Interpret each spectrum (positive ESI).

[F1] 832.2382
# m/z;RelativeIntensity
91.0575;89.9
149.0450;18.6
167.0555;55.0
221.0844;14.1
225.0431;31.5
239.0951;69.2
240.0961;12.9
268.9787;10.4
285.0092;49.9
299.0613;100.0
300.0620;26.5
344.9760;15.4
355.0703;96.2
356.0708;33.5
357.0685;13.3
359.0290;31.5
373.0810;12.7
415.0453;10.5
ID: Likely siloxane background ion. Observed at 6.5 min.

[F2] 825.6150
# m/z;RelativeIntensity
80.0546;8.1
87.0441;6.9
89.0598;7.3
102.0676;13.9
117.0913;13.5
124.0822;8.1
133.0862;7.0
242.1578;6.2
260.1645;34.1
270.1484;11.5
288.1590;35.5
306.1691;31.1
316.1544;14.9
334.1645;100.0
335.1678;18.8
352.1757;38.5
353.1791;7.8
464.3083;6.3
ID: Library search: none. No confident formula. Observed at 6.5 min.

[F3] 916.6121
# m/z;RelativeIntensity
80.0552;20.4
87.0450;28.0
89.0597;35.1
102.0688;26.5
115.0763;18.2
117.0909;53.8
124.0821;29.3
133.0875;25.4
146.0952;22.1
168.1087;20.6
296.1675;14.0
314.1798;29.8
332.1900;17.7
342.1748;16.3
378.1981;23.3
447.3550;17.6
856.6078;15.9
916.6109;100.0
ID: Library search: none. No confident formula. Observed at 6.5 min.

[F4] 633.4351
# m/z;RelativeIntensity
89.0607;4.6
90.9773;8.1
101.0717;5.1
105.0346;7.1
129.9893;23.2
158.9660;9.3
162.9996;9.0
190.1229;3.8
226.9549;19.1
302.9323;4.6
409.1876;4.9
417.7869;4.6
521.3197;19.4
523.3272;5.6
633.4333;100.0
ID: Best ion formula, uncertain: C35H62NaO8+. This scan alone may not settle the call. Observed at 6.5 min.

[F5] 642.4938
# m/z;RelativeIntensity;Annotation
121.0650;5.2;C8H9O+
137.0599;6.5;C8H9O2+
139.0770;2.9;
147.0441;9.4;C9H7O2+
149.0598;45.1;C9H9O2+
150.0652;4.1;
165.0547;20.7;C9H9O3+
175.0390;10.3;C10H7O3+
193.0496;40.9;C10H9O4+
194.0535;5.4;
211.0601;52.4;C10H11O5+
212.0670;6.6;
229.0399;2.9;
229.0496;5.7;C13H9O4+
229.0707;100.0;C10H13O6+
230.0742;11.9;
341.1960;9.0;C18H29O6+
447.3554;3.5;
ID: Best ion formula, uncertain: C36H68NO8+. Observed at 6.6 min.
Structure candidates for C36H64O8 [M+NH4]+, most likely first: CC(C)CCCCCCCCCCOC(=O)C1CC(C(=O)O)C(C(=O)O)CC1C(=O)OCCCCCCCCCCC(C)C, p=11%; none of these, p=89%

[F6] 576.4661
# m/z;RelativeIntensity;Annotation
77.0058;4.2;C2H5OS+
83.0856;5.4;C6H11+
85.1013;14.7;C6H13+
97.1012;12.4;C7H13+
99.1167;2.0;
105.0006;100.0;C3H5O2S+
106.0046;3.1;
106.9963;2.5;
111.1169;10.0;C8H15+
123.0110;9.8;C3H7O3S+
273.1880;7.0;C15H29O2S+
291.1985;6.2;C15H31O3S+
345.2097;14.7;
346.2120;3.3;
447.3472;5.0;
531.4080;9.8;C30H59O5S+ (C2H7N lost)
532.4108;3.9;
ID: Ion C32H66NO5S+, likely [M+NH4]+ of C32H62O5S; structure open. Observed at 6.6 min.
Structure candidates for C32H62O5S [M+NH4]+, most likely first: CCCCCCCCCCCCCCOC(=O)CCS(=O)CCC(=O)OCCCCCCCCCCCC (in silico), p=19%; none of these, p=81%

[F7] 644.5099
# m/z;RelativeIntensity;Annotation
121.0649;3.3;
123.0805;3.7;
139.0754;8.8;C8H11O2+
149.0598;4.5;C9H9O2+
167.0703;9.8;C9H11O3+
169.0861;2.7;
177.0546;3.5;
185.0809;8.0;C9H13O4+
195.0653;10.7;C10H11O4+
213.0759;100.0;C10H13O5+
214.0792;11.8;
231.0866;6.5;C10H15O6+
343.2116;2.7;
391.2816;2.7;
447.3482;2.4;
ID: Ion C36H70NO8+, likely [M+NH4]+ of C36H66O8; structure open. Observed at 6.6 min.

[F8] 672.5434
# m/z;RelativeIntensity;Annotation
80.0546;10.3;
87.0441;9.2;C4H7O2+
89.0606;7.2;
102.0676;17.4;
117.0910;15.2;C6H13O2+
124.0808;16.4;
133.0875;9.1;
139.0772;8.0;
146.0937;13.5;
167.0704;9.6;C9H11O3+
168.1071;12.0;
185.0812;8.1;C9H13O4+
190.1230;7.6;C12H16NO+
195.0682;6.9;
213.0758;100.0;C10H13O5+
214.0793;13.6;
231.0865;8.5;C10H15O6+
343.2175;6.5;
ID: Best ion formula, uncertain: C38H74NO8+. This spectrum alone may not be enough to confirm it. Observed at 6.6 min.
Structure candidates for C38H70O8 [M+NH4]+, most likely first: CCCCCCCCCCCCCCCCCCc1ccc(OCCOCCOCCOCCOCCOCCOCCO)cc1, p=14%; none of these, p=86%

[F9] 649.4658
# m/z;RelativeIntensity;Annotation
102.0687;3.3;
117.0924;3.4;
146.0956;3.7;
149.0596;4.9;C9H9O2+
167.0704;4.8;C9H11O3+
177.0570;4.2;
190.1244;4.0;
195.0651;5.1;C10H11O4+
213.0758;29.2;C10H13O5+
214.0831;3.7;C10H14O5+•
286.1434;4.9;
305.1723;4.2;C16H26NaO4+
365.1998;3.4;
477.3165;9.3;
537.3376;7.3;
589.4448;12.4;C34H62NaO6+ (C2H4O2 lost)
590.4435;4.8;
649.4648;100.0;C36H66NaO8+ precursor
ID: Ion C36H66NaO8+, likely [M+Na]+ of C36H66O8; structure open. This scan alone may not settle the call. Observed at 6.7 min.

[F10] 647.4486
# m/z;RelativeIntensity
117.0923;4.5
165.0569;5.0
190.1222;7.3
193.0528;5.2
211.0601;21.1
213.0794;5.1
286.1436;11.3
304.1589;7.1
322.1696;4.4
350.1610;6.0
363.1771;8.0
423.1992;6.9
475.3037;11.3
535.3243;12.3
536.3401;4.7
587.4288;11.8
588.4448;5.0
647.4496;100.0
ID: Composition C36H64NaO8+; not identified further. This scan alone may not settle the call. Observed at 6.7 min.

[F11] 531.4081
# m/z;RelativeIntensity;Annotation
77.0065;5.8;C2H5OS+
83.0865;2.8;
85.1013;13.4;C6H13+
90.9767;17.4;
97.1012;8.2;C7H13+
105.0005;100.0;C3H5O2S+
106.0050;2.7;
111.1168;6.6;C8H15+
123.0110;9.0;C3H7O3S+
158.9642;13.4;
226.9518;12.2;
345.2096;6.7;C18H33O4S+ (C12H26O lost)
447.3534;4.4;
ID: Likely CCCCCCCCCCCCOC(=O)CCSCCC(=O)OCCCCCCC(O)CCCCC or a close isomer (C30H58O5S, [M+H]+). Class: Carboxylic acids and derivatives. Observed at 6.7 min.
Structure candidates for C30H58O5S [M+H]+, most likely first: Didodecyl 3,3'-sulphinylbispropionate, CCCCCCCCCCCCOC(=O)CC[S+]([O-])CCC(=O)OCCCCCCCCCCCC, p=20%; CCCCCCCCCCCCOC(=O)CCSCC(O)C(=O)OCCCCCCCCCCCC, p=7%; CCCCCCCCCCCCOC(=O)CCSCCC(=O)OCCCCCCCCCCCCO (in silico), p=6%; CCCCCCCCCCCCOC(=O)CCSCCC(=O)OCCCCCCC(O)CCCCC, p=5%; none of these, p=62%

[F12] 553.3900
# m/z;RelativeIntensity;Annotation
89.0608;3.2;
90.9773;2.8;
263.2026;4.0;
313.1460;4.6;C14H26NaO4S+
313.1801;100.0;C15H30NaO3S+
314.1833;19.5;
315.1864;4.1;
553.3890;48.4;C30H58NaO5S+ precursor
ID: Ion C30H58NaO5S+, likely [M+Na]+ of C30H58O5S; structure open. Observed at 6.7 min.
Structure candidates for C30H58O5S [M+Na]+, most likely first: Didodecyl 3,3'-sulphinylbispropionate, CCCCCCCCCCCCOC(=O)CC[S+]([O-])CCC(=O)OCCCCCCCCCCCC, p=37%; none of these, p=63%

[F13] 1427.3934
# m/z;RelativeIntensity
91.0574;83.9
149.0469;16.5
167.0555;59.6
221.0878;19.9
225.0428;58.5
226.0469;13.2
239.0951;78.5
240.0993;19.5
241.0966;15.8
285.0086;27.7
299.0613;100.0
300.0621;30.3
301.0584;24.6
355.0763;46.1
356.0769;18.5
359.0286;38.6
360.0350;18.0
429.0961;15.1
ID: Likely siloxane background ion. Observed at 6.7 min.

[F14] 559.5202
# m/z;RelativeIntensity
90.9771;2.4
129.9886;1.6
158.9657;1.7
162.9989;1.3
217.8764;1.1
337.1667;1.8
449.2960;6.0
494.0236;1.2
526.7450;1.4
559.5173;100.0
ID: Best ion formula, uncertain: C36H67N2O2+. This scan alone may not settle the call. Observed at 6.7 min.

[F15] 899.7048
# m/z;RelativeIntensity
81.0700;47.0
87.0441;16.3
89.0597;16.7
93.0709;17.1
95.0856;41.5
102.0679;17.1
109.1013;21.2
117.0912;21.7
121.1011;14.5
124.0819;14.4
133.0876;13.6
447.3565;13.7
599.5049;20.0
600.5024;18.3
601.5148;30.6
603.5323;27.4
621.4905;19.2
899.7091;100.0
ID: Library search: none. No confident formula. Observed at 6.8 min.

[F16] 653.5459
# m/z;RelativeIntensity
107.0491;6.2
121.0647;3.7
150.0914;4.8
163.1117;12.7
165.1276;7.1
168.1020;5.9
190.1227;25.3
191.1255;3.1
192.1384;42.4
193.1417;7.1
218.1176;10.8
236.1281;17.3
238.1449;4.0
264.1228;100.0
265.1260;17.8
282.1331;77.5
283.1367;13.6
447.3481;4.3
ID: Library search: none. No confident formula. Observed at 6.8 min.

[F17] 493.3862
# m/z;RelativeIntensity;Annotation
89.0604;1.1;
91.9293;0.8;
228.9012;0.7;
269.1353;6.5;C12H22NaO5+
381.2614;30.9;C20H38NaO5+ (C8H16 lost)
382.2640;9.4;
431.5283;0.9;
493.3862;100.0;C28H54NaO5+ precursor
ID: Ion C28H54NaO5+, likely [M+Na]+ of C28H54O5; structure open. Observed at 6.8 min.
Structure candidates for C28H54O5 [M+Na]+, most likely first: 2-ethylhexyl 6-[6-(2-ethylhexoxy)-6-oxohexoxy]hexanoate, CCCCC(CC)COC(=O)CCCCCOCCCCCC(=O)OCC(CC)CCCC, p=21%; CCCCC(CC)COC(=O)CC(OCC(CC)CCCC)C(=O)OCC(CC)CCCC (in silico), p=3%; none of these, p=76%

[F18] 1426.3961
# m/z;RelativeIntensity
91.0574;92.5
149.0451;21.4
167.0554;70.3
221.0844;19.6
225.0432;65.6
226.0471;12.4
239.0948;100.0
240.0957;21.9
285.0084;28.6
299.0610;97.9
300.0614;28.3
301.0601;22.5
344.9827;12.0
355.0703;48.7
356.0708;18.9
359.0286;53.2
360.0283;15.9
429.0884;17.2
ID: Likely siloxane background ion. Observed at 6.8 min.

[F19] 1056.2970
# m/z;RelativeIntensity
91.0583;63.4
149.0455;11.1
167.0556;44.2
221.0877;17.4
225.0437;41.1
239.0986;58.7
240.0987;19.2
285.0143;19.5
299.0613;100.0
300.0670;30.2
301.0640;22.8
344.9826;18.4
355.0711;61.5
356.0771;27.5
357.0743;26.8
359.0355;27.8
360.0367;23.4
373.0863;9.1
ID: Likely siloxane background ion. Observed at 6.8 min.

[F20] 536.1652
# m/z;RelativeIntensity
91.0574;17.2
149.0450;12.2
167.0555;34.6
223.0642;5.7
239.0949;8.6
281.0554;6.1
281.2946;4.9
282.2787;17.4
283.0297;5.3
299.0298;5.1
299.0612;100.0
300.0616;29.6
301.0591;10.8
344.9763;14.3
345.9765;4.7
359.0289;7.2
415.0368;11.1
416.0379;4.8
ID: Likely siloxane background ion. Observed at 6.9 min.

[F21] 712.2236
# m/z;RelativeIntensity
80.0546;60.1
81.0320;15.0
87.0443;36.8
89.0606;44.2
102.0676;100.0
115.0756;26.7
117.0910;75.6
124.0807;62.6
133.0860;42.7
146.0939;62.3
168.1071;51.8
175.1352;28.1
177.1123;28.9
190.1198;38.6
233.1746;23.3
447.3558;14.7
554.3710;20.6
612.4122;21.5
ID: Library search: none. No confident formula. Observed at 6.9 min.

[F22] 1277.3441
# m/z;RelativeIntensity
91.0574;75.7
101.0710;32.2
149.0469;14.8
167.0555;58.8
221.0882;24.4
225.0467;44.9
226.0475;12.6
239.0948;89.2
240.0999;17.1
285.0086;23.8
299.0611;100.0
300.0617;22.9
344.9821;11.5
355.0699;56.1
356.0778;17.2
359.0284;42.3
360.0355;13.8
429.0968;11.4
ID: Likely siloxane background ion. Observed at 6.9 min.

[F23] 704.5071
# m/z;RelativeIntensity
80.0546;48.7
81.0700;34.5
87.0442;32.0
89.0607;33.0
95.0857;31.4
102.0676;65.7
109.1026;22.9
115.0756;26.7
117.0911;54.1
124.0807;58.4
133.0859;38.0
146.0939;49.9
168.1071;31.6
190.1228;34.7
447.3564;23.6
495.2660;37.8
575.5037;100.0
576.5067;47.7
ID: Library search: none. No confident formula. Observed at 6.9 min.

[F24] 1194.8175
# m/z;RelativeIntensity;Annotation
83.0493;10.0;C5H7O+
107.0492;19.5;C7H7O+ hydroxybenzyl
149.0599;12.9;C9H9O2+
163.1118;39.1;C11H15O+
205.1225;12.5;C13H17O2+
219.1745;100.0;C15H23O+ (*Cc1cc(C(C)(C)C)c(O)c(C(C)(C)C)c1)
220.1779;16.1;
415.1752;12.4;C23H27O7+
563.2281;63.2;
564.2311;21.9;
619.2903;29.4;
620.2940;10.8;
675.3530;23.8;C40H51O9+
676.3569;11.4;
729.2899;16.5;C41H45O12+
730.2919;8.1;
731.4161;21.5;C44H59O9+
732.4193;11.3;
ID: [M+NH4]+ of C73H108O12, probably Antioxidant 1010, CC(C)(C)c1cc(CCC(=O)OCC(COC(=O)CCc2cc(C(C)(C)C)c(O)c(C(C)(C)C)c2)(COC(=O)CCc2cc(C(C)(C)C)c(O)c(C(C)(C)C)c2)COC(=O)CCc2cc(C(C)(C)C)c(O)c(C(C)(C)C)c2)cc(C(C)(C)C)c1O. Observed at 6.9 min.
Structure candidates for C73H108O12 [M+NH4]+, most likely first: Antioxidant 1010, CC(C)(C)c1cc(CCC(=O)OCC(COC(=O)CCc2cc(C(C)(C)C)c(O)c(C(C)(C)C)c2)(COC(=O)CCc2cc(C(C)(C)C)c(O)c(C(C)(C)C)c2)COC(=O)CCc2cc(C(C)(C)C)c(O)c(C(C)(C)C)c2)cc(C(C)(C)C)c1O, p=83%; none of these, p=17%

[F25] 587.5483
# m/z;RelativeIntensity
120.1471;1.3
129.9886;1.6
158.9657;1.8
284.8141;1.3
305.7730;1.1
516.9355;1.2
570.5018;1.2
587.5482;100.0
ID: Likely inorganic or metal-containing ion. Observed at 7.0 min.

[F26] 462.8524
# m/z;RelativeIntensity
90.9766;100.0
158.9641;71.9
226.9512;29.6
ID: Reads as salt cluster ion (C4H8O10Cl2Na6K+). Observed at 7.0 min.

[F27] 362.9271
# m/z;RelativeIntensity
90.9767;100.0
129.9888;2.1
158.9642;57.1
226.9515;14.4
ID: Reads as salt cluster ion (C5H5O10Na6+). Observed at 7.0 min.

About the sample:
Organism or sample type: Zea mays
Instrument: Q-Exactive
Preparation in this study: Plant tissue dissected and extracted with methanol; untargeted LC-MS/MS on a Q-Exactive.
This injection: treatment: untreated control; extract: methanol; material: corn plant tissue
Study: Corn-Bacillus Interaction V
Keywords: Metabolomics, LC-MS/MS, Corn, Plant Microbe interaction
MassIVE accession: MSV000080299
